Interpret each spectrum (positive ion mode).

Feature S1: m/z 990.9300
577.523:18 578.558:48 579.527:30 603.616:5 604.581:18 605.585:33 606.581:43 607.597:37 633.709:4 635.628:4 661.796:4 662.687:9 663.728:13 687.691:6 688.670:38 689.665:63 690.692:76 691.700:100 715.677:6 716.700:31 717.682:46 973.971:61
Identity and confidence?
Composition C63H122NO6+; not identified further. The selected precursor is its M+2 isotope peak. Retention time: 73.5 min.

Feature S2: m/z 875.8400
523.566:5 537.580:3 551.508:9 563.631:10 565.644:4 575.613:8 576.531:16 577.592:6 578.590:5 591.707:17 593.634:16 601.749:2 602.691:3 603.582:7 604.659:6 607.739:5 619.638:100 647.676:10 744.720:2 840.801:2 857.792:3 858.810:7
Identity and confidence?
Tentative composition C57H111O5+. Retention time: 73.8 min.
Assigned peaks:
  619.638 = C42H83O2+

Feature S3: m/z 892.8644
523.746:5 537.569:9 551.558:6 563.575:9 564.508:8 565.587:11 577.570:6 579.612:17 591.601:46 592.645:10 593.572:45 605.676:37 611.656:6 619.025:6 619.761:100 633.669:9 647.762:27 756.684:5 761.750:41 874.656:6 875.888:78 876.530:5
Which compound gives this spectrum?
Tentative composition C57H114NO5+. Retention time: 73.4 min.

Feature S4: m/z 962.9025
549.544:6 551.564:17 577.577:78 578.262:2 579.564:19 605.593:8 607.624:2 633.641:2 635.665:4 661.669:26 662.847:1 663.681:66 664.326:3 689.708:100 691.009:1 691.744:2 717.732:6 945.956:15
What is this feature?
Tentative composition C61H120NO6+. This scan alone may not settle the call. Retention time: 73.9 min.

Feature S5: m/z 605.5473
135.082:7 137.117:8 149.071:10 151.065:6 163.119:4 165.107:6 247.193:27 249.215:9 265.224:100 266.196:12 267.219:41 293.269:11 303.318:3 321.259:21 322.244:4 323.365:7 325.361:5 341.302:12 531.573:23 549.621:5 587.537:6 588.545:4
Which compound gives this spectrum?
Tentative composition C39H73O4+. Retention time: 73.2 min.

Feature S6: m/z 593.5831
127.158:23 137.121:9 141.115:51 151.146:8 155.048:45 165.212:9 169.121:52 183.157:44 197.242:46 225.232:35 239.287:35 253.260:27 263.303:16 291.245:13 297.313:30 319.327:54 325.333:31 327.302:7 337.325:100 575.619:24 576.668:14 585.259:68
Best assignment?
Tentative composition C39H77O3+. This scan alone may not settle the call. Much of the strong signal is not assigned to this ion. Retention time: 73.7 min.

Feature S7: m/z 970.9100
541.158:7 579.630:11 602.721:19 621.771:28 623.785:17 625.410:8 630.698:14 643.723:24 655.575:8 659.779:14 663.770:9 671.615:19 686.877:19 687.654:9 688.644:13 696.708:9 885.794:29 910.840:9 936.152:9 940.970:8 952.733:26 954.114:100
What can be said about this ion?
Tentative composition C63H120NO5+. This scan alone may not settle the call. Retention time: 73.3 min.

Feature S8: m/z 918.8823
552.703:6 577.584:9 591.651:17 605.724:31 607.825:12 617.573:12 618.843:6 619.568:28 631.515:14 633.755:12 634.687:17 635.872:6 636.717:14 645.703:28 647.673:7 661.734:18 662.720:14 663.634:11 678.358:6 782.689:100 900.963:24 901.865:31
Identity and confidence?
Tentative composition C59H116NO5+. This scan alone may not settle the call. Retention time: 73.1 min.

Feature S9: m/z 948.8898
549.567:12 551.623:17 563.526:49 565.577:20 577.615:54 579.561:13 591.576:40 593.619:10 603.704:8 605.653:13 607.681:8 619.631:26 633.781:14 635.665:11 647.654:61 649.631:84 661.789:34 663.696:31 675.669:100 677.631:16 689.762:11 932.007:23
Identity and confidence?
Composition C60H118NO6+; not identified further. Retention time: 73.6 min.

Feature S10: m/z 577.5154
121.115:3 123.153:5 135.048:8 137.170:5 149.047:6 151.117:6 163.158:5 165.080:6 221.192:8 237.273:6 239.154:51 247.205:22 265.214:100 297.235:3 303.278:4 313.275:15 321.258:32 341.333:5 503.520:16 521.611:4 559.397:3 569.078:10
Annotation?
Tentative composition C37H69O4+. Confidence 0.67. Retention time: 73.9 min.
Assigned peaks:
  247.205 = C17H27O+
  265.214 = C17H29O2+

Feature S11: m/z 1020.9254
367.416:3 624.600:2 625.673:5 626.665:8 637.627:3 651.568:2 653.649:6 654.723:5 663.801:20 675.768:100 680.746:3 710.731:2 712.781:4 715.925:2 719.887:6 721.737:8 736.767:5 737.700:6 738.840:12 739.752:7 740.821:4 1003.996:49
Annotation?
Tentative composition C67H122NO5+. Another ion of the same compound would help confirm this. Retention time: 73.7 min.

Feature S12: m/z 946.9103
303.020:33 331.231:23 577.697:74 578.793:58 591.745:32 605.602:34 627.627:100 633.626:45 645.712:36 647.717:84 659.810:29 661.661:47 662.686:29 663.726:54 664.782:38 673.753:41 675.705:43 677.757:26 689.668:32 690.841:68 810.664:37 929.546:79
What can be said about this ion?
Tentative composition C61H120NO5+. Retention time: 74.0 min.

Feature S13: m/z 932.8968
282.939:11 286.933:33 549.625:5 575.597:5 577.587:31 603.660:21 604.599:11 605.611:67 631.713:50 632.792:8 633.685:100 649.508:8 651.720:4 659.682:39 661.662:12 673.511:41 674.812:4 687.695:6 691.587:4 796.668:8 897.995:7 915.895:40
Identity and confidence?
C60H118NO5+; most likely C60H117NO5 as [M+H]+. No structure assigned. Retention time: 73.7 min.

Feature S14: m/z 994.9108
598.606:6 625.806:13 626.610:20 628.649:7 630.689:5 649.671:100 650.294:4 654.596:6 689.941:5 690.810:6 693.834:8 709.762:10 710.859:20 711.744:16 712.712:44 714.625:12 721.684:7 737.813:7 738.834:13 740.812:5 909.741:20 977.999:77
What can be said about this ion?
Tentative composition C63H121NNaO5+. Another ion of the same compound would help confirm this. Retention time: 74.0 min.

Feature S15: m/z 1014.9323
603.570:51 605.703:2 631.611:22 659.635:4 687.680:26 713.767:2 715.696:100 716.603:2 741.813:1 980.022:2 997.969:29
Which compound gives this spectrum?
Tentative composition C65H124NO6+. This scan alone may not settle the call. Retention time: 73.3 min.

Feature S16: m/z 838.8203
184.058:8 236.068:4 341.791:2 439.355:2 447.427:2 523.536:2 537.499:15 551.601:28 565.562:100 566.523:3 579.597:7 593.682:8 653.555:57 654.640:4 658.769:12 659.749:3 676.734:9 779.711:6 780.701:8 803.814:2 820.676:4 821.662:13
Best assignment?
Tentative composition C53H108NO5+. This scan alone may not settle the call. Retention time: 73.1 min.

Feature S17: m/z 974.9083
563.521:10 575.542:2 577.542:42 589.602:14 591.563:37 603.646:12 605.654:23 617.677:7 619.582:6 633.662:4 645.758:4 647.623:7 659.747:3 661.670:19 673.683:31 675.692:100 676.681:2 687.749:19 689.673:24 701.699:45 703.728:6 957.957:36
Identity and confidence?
Composition C62H120NO6+; not identified further. This scan alone may not settle the call. Retention time: 73.1 min.

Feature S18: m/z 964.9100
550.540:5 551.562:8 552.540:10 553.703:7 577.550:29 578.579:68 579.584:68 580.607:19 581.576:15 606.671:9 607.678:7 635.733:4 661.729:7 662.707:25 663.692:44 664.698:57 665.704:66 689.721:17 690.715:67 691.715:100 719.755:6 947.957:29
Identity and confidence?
Tentative composition C61H120NO6+. The selected precursor is its M+2 isotope peak. Retention time: 73.9 min.

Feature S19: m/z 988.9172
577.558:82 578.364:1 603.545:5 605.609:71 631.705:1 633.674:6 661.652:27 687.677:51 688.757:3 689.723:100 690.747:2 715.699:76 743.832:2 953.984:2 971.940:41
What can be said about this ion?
Tentative composition C63H122NO6+. This scan alone may not settle the call. Retention time: 73.4 min.

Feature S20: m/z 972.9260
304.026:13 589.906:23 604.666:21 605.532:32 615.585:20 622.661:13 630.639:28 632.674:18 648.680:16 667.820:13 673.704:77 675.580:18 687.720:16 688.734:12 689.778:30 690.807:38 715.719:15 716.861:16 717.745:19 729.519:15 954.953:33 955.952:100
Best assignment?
Tentative composition C63H122NO5+. This scan alone may not settle the call. Retention time: 74.0 min.

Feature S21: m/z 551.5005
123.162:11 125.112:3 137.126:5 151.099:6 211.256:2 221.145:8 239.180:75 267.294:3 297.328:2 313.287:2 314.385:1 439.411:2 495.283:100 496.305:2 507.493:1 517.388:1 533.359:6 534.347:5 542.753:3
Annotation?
Tentative composition C35H67O4+. This scan alone may not settle the call. Retention time: 73.4 min.

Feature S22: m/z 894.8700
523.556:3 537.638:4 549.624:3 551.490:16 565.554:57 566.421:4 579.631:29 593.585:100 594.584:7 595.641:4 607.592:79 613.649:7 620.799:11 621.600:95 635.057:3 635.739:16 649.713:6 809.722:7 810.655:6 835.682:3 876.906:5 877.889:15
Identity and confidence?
Tentative composition C57H114NO5+. The selected precursor is its M+2 isotope peak. Confidence 0.55. Retention time: 73.6 min.

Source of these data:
Organism: Homo sapiens
Acquired on: LTQ Orbitrap Velos
Preparation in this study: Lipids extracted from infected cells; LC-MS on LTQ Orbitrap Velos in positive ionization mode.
Material: cells
Dose: MOI 5
Method: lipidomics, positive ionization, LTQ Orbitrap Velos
Time: 36 h post-infection
Treatment: icSARS-CoV delta ORF6 mutant infection
Strain: 2B4
Data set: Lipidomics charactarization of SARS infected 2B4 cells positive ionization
